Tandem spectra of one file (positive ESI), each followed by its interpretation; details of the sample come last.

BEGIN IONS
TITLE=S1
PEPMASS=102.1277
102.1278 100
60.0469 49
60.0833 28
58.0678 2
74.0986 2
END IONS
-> Best ion formula, uncertain: C6H16N+. Elutes at 3.0 min.

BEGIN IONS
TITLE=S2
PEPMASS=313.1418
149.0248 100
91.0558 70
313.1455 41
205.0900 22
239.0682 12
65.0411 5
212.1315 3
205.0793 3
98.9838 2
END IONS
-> Best ion formula, uncertain: C19H21O4+. This scan alone may not settle the call. Elutes at 3.0 min.

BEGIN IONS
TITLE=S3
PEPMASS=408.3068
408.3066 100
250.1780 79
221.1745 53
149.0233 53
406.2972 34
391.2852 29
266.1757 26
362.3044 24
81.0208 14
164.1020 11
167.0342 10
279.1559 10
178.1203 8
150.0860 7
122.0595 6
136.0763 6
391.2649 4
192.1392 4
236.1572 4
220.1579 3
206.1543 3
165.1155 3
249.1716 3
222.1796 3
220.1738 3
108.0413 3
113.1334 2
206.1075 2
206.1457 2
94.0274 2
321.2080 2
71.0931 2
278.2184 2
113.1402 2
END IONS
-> Neutral losses: CH2O2 to 362.3044. Small ions: 136.0763 C8H10NO+. Elutes at 3.0 min.

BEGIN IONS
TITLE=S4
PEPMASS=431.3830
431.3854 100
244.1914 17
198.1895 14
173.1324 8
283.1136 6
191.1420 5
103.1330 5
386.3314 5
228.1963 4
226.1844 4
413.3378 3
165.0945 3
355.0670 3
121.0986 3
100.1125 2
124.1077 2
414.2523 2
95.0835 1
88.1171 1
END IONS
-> Small ions: 173.1324 C13H17+, 100.1125 C6H14N+. Elutes at 3.0 min.

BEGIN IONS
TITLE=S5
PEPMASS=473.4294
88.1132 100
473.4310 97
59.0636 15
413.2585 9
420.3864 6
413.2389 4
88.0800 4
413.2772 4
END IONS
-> Small ions: 88.1132 C5H14N+. Tentative formulas, best first: C27H57N2O4+, score 0.35. Elutes at 3.0 min.

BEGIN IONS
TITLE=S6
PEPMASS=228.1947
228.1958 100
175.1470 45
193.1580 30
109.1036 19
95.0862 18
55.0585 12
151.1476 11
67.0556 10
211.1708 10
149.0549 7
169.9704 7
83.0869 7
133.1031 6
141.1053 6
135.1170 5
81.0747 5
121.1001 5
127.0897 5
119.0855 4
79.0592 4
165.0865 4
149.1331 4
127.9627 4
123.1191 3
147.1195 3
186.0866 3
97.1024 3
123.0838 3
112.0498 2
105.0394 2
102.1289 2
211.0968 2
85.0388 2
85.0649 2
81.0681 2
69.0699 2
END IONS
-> Ion formula C13H26NO2+; adduct and structure open. This scan alone may not settle the call. Elutes at 3.0 min.

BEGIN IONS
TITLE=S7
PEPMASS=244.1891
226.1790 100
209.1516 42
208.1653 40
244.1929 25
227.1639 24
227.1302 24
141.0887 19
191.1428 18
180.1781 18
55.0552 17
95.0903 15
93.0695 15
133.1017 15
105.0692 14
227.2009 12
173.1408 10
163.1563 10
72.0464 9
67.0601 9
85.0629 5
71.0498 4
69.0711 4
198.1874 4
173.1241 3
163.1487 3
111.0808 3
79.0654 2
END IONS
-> Best ion formula, uncertain: C13H26NO3+. Elutes at 3.0 min.

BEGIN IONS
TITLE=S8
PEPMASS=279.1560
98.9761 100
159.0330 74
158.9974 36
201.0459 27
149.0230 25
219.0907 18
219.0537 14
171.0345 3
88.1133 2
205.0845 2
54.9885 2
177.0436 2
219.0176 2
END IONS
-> Likely calcium adduct ion: CaC10H27N2O4+. Elutes at 3.0 min.

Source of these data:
Species: Rattus norvegicus
Sample metadata: material: plasma; method: RP LC-QTOF
Dataset: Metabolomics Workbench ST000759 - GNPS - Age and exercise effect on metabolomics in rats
